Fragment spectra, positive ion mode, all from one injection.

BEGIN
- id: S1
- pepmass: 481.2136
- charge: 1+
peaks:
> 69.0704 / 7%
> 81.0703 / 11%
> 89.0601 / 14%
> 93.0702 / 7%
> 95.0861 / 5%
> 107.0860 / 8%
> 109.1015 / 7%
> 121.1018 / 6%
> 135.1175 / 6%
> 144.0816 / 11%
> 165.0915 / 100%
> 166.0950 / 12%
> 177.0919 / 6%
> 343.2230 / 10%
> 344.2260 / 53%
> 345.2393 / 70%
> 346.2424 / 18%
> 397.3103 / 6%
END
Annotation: By mass alone: 144.0816 C10H10N+, 135.1175 C10H15+, 121.1018 C9H13+, 109.1015 C8H13+, 107.0860 C8H11+, 93.0702 C7H9+, 89.0601 C4H9O2+, 81.0703 C6H9+, 69.0704 C5H9+. Retention 362 s.

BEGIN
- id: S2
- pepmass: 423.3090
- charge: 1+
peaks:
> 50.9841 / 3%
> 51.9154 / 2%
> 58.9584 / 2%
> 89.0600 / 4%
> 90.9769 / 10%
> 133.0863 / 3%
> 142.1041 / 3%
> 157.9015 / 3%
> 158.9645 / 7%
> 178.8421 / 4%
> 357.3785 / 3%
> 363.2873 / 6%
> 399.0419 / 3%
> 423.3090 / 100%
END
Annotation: Mass differences fit C2H4O2 to 363.2873. By mass alone: 133.0863 C6H13O3+, 89.0600 C4H9O2+. Possible markers: 133.0863 (polyethylene glycol unit), 89.0600 (polyethylene glycol unit). Retention 433 s.

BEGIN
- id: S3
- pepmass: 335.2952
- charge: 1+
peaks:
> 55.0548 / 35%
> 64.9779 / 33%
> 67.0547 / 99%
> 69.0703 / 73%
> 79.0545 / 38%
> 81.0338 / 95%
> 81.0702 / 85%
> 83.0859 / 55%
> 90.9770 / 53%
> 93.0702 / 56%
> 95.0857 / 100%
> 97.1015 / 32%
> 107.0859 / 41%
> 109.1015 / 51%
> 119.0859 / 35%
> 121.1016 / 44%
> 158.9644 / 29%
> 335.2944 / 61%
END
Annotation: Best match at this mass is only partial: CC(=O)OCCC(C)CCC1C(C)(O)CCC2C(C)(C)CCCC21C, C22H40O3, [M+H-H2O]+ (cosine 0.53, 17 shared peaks). Tentative formulas, best first: C22H39O2+ (score 0.76, explains 87%). Under C22H39O2+: fragments: 121.1016 C9H13+, 119.0859 C9H11+, 109.1015 C8H13+, 107.0859 C8H11+, 97.1015 C7H13+, 95.0857 C7H11+, 93.0702 C7H9+, 83.0859 C6H11+, 81.0702 C6H9+, 81.0338 C5H5O+, 79.0545 C6H7+, 69.0703 C5H9+, 67.0547 C5H7+, 55.0548 C4H7+. Retention 399 s.

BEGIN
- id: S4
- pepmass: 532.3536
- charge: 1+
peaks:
> 69.0705 / 5% <C5H9+>
> 81.0701 / 7% <C6H9+>
> 95.0858 / 11% <C7H11+>
> 120.9666 / 82%
> 164.0087 / 100% <C2H8NNaO4P+>
> 165.0124 / 6%
> 168.1887 / 5%
> 279.2327 / 8%
> 281.1729 / 7%
> 306.1798 / 6%
> 319.0998 / 6%
> 334.2031 / 6%
> 419.7702 / 7%
> 434.3475 / 6%
> 497.4152 / 6%
END
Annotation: Tentatively CC(C)CCCC(C)C1CCC2C3CC=C4CC(OP(=O)(O)OCCN)CCC4(C)C3CCC12C or a related isomer (C29H52NO4P, [M+Na]+). Another ion of the same compound would help confirm this. Retention 383 s.

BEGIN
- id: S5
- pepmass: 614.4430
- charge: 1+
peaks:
> 81.0703 / 15% <C6H9+>
> 89.0600 / 16%
> 95.0858 / 15% <C7H11+>
> 119.0859 / 6% <C9H11+>
> 133.0865 / 13%
> 135.1175 / 13% <C10H15+>
> 149.1331 / 11% <C11H17+>
> 159.1172 / 8% <C12H15+>
> 161.1331 / 7% <C12H17+>
> 189.1647 / 10% <C14H21+>
> 201.1648 / 9% <C15H21+>
> 205.1230 / 12% <C13H17O2+>
> 215.1798 / 13% <C16H23+>
> 343.2236 / 37%
> 355.2647 / 26% <C24H35O2+>
> 356.2659 / 11%
> 357.2799 / 100% <C24H37O2+>
> 358.2823 / 23%
END
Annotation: Best ion formula, uncertain: C37H60NO6+. Retention 372 s.

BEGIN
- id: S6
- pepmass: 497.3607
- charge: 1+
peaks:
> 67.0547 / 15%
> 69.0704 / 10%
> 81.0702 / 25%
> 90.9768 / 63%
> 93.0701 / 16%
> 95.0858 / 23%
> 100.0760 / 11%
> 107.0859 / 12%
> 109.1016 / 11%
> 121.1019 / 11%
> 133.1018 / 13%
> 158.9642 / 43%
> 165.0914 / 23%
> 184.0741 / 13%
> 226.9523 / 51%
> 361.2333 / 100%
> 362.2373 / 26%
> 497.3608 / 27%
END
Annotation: By mass alone: 133.1018 C10H13+, 121.1019 C9H13+, 109.1016 C8H13+, 107.0859 C8H11+, 100.0760 C5H10NO+, 95.0858 C7H11+, 93.0701 C7H9+, 81.0702 C6H9+, 69.0704 C5H9+, 67.0547 C5H7+. Retention 308 s.

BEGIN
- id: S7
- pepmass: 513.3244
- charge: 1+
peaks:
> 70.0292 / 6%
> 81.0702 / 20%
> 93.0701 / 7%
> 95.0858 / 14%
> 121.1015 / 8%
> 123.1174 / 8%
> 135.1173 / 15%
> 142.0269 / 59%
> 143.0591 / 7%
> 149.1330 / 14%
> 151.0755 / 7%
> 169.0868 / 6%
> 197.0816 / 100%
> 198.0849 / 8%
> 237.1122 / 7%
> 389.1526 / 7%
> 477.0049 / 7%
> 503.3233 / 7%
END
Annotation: By mass alone: 169.0868 C9H13O3+, 149.1330 C11H17+, 135.1173 C10H15+, 123.1174 C9H15+, 121.1015 C9H13+, 95.0858 C7H11+, 93.0701 C7H9+, 81.0702 C6H9+, 70.0292 C3H4NO+. Retention 402 s.

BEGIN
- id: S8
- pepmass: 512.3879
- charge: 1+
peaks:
> 81.0703 / 11% <C6H9+>
> 89.0600 / 8%
> 91.8883 / 11%
> 95.0858 / 11% <C7H11+>
> 135.1175 / 7% <C10H15+>
> 142.0269 / 100%
> 183.1657 / 8%
> 189.7985 / 7%
> 274.0683 / 7%
> 377.2673 / 9%
> 445.2939 / 11%
> 459.7886 / 8%
END
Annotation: Best ion formula, uncertain: C29H55NO4P+. Retention 406 s.

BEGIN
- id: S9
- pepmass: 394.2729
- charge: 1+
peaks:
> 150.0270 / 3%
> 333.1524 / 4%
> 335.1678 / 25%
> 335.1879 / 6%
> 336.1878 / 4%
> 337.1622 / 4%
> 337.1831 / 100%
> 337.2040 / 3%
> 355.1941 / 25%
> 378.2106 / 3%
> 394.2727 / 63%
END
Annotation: Composition C24H37NNaO2+; not identified further. Another ion of the same compound would help confirm this. Some main peaks are unassigned, so the spectrum may be mixed. Retention 353 s.

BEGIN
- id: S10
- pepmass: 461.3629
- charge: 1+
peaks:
> 69.0704 / 7% <C5H9+>
> 81.0702 / 15% <C6H9+>
> 93.0701 / 7% <C7H9+>
> 95.0857 / 18% <C7H11+>
> 107.0859 / 8% <C8H11+>
> 109.1015 / 12% <C8H13+>
> 119.0860 / 9% <C9H11+>
> 123.1170 / 8% <C9H15+>
> 135.1175 / 7% <C10H15+>
> 149.0965 / 24% <C10H13O+>
> 157.1015 / 5% <C12H13+>
> 161.1328 / 8% <C12H17+>
> 165.0915 / 100% <C10H13O2+>
> 166.0949 / 20%
> 177.1641 / 5% <C13H21+>
> 189.1648 / 5% <C14H21+>
> 205.1228 / 6% <C13H17O2+>
> 431.2501 / 12%
END
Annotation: Likely formula C29H48O4 ([M+H]+, ion C29H49O4+). Class: Prenol lipids. Retention 312 s.
Structure candidates for C29H48O4 [M+H]+, most likely first: 13'-carboxy-alpha-tocopherol, Cc1c(C)c2c(c(C)c1O)CCC(C)(CCCC(C)CCCC(C)CCCC(C)C(=O)O)O2 (32%) | not listed (68%)

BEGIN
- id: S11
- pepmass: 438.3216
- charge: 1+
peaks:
> 67.0547 / 15% <C5H7+>
> 71.0860 / 16% <C5H11+>
> 81.0337 / 13% <C5H5O+>
> 81.0702 / 18% <C6H9+>
> 95.0856 / 20% <C7H11+>
> 99.0807 / 20% <C6H11O+>
> 105.0702 / 13% <C8H9+>
> 107.0858 / 15% <C8H11+>
> 109.1016 / 12% <C8H13+>
> 121.1016 / 17% <C9H13+>
> 131.0861 / 18% <C10H11+>
> 135.1172 / 12% <C10H15+>
> 147.0809 / 15% <C10H11O+>
> 147.1174 / 12% <C11H15+>
> 165.0914 / 24% <C10H13O2+>
> 203.1437 / 17% <C14H19O+>
> 315.2321 / 13%
> 317.2482 / 100% <C21H33O2+>
END
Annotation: Best ion formula, uncertain: C25H44NO5+. Retention 334 s.

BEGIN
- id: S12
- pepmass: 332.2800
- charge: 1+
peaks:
> 67.0547 / 13% <C5H7+>
> 69.0703 / 12% <C5H9+>
> 71.0860 / 26% <C5H11+>
> 81.0338 / 13% <C5H5O+>
> 81.0702 / 19% <C6H9+>
> 83.0858 / 22% <C6H11+>
> 93.0701 / 15% <C7H9+>
> 95.0858 / 51% <C7H11+>
> 99.0807 / 16% <C6H11O+>
> 107.0859 / 26% <C8H11+>
> 109.1016 / 33% <C8H13+>
> 121.1016 / 28% <C9H13+>
> 135.1174 / 100% <C10H15+>
> 149.1329 / 16% <C11H17+>
> 153.1279 / 26% <C10H17O+>
> 191.1801 / 31%
> 219.1384 / 11%
> 279.2325 / 21% <C18H31O2+>
END
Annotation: Likely formula C18H34O4 ([M+NH4]+, ion C18H38NO4+). Retention 286 s.
Structure candidates for C18H34O4 [M+NH4]+, most likely first: CC(C)CC(C)(C#CC(C)(CC(C)C)OCCO)OCCO (29%) | not listed (71%)

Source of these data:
Species: Homo sapiens
Instrument: Q Exactive
Study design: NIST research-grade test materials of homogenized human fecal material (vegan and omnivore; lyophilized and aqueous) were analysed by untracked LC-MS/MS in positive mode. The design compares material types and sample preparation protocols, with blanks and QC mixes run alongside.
Run details: extract: methanol-water (1:1); material: feces; method: Q Exactive, C18 reverse phase, positive mode; material form: lyophilized; treatment: omnivore diet
Title: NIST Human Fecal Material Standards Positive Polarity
